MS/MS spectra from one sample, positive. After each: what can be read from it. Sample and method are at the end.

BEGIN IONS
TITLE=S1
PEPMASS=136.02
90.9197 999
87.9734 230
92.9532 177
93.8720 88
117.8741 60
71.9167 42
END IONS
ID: Reads as inorganic or metal-containing ion. Retention 383 s.

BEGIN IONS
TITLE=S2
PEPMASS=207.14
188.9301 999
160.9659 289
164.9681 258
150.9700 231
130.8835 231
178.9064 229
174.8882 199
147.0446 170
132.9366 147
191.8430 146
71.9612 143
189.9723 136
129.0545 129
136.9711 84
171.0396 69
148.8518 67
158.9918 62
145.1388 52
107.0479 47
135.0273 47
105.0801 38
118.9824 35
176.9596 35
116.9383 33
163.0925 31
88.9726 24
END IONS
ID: Not annotated. Retention 524 s.

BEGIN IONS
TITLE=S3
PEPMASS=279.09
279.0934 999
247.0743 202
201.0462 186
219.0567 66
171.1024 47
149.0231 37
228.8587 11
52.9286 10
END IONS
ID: Not annotated. Retention 597 s.

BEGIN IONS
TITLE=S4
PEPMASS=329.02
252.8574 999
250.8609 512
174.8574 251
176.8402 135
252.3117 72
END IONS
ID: Reads as inorganic or metal-containing ion. Retention 664 s.

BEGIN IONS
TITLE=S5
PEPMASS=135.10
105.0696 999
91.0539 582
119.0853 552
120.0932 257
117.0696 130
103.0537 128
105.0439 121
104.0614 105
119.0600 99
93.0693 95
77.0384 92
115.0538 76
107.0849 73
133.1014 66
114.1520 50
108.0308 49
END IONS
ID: Unknown. Retention 820 s.

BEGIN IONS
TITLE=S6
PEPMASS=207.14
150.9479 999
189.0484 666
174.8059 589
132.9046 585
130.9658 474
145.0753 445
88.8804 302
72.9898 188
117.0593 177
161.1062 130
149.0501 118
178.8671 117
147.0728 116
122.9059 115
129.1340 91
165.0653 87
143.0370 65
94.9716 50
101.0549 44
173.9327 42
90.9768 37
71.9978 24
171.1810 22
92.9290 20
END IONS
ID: Unassigned. Retention 1044 s.

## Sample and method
MS platform: LTQ Orbitrap XL
Study design: Non-target screening of polar organic contaminants in Swiss wastewater effluent using high resolution MS/MS.
Preparation in this study: LC-HRMS/MS on LTQ Orbitrap XL, positive electrospray ionization mode.
Sample metadata: method: positive mode, LTQ Orbitrap XL; material: wastewater effluent
Data set: Characterising Swiss Wastewater with HR-MS/MS 2014
